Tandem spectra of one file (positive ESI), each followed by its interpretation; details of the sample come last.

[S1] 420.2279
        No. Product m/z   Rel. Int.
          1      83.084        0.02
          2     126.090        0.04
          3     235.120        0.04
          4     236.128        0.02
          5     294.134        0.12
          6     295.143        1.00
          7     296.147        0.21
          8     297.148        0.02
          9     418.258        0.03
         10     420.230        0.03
Best ion formula, uncertain: C25H30N3O3+. (p = 0.71). RT = 216 s.
Assigned peaks: 126.090 = C7H12NO+

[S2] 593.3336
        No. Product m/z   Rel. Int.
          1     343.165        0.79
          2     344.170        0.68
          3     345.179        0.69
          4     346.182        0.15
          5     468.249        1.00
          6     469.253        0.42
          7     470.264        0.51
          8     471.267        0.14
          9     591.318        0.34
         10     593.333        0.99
Likely formula C33H44N4O6 ([M+H]+, ion C33H45N4O6+). Likely class: Tetrapyrroles and derivatives. (p = 0.86). RT = 217 s.
Assigned peaks: 344.170 = C22H22N3O+; 593.333 = C33H45N4O6+ (precursor)
Ranked candidates for C33H44N4O6 [M+H]+: CCC1=C(C)C(=O)NC1CC1=NC(=Cc2[nH]c(CC3NC(=O)C(CC)C3C)c(C)c2CCC(=O)O)C(CCC(=O)O)=C1C (in silico) (0.12); CCC=C(C)C(Cc1[nH]c(C=C2N=C(CC3NC(=O)C(C)=C3CC)C(C)=C2CCC(=O)O)c(CCC(=O)O)c1C)NC=O (0.04); other (0.84)

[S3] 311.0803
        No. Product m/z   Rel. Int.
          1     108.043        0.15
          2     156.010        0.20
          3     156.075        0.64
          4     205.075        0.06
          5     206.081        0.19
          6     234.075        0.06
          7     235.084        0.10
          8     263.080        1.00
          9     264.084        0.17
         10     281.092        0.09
Ion formula C12H15N4O4S+; adduct and structure open. RT = 218 s

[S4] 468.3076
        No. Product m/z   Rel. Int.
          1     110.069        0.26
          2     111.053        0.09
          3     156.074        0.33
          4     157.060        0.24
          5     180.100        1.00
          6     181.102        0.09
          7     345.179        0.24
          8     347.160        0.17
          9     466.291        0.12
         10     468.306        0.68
Best ion formula, uncertain: C24H42N3O6+. (p = 0.77). RT = 218 s.
Assigned peaks: 110.069 = C5H8N3+; 111.053 = C5H7N2O+; 156.074 = C6H10N3O2+; 157.060 = C6H9N2O3+; 180.100 = C10H14NO2+; 468.306 = C24H42N3O6+ (precursor)

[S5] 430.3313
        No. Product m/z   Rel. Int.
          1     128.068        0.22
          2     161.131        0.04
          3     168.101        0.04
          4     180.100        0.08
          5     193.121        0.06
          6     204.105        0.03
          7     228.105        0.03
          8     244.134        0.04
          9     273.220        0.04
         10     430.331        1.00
Best ion formula, uncertain: C27H44NO3+. (p = 0.80). RT = 221 s.
Assigned peaks: 128.068 = C6H10NO2+; 161.131 = C12H17+; 168.101 = C9H14NO2+; 180.100 = C10H14NO2+; 193.121 = C12H17O2+; 273.220 = C19H29O+ (C8H15NO2 lost); 430.331 = C27H44NO3+ (precursor)

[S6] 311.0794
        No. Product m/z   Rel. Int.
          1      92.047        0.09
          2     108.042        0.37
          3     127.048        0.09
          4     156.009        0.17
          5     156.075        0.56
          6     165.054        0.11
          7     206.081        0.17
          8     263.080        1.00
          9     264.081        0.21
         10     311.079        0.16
Ion formula C12H15N4O4S+; adduct and structure open. RT = 221 s

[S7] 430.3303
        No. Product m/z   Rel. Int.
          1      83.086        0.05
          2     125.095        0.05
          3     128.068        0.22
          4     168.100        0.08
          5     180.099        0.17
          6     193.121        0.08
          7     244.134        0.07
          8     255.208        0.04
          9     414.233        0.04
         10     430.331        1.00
Best ion formula, uncertain: C27H44NO3+. (p = 0.55). RT = 221 s.
Assigned peaks: 83.086 = C6H11+; 125.095 = C8H13O+; 128.068 = C6H10NO2+; 168.100 = C9H14NO2+; 180.099 = C10H14NO2+; 193.121 = C12H17O2+; 255.208 = C19H27+ (C8H17NO3 lost); 430.331 = C27H44NO3+ (precursor)

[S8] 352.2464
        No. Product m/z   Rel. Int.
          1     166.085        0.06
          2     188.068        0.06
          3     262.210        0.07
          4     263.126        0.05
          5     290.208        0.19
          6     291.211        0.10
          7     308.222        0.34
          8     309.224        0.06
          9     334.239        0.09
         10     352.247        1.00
Best ion formula, uncertain: C20H34NO4+. (p = 0.54). RT = 225 s.
Assigned peaks: 166.085 = C9H12NO2+ (C11H22O2 lost); 188.068 = C11H10NO2+ (C9H24O2 lost); 290.208 = C18H28NO2+ (C2H6O2 lost); 308.222 = C18H30NO3+ (C2H4O lost); 352.247 = C20H34NO4+ (precursor)

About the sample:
Organism or sample type: Homo sapiens
MS platform: maXis
Method: positive polarity, maXis Q-TOF
Material: homogenized human fecal material
Project: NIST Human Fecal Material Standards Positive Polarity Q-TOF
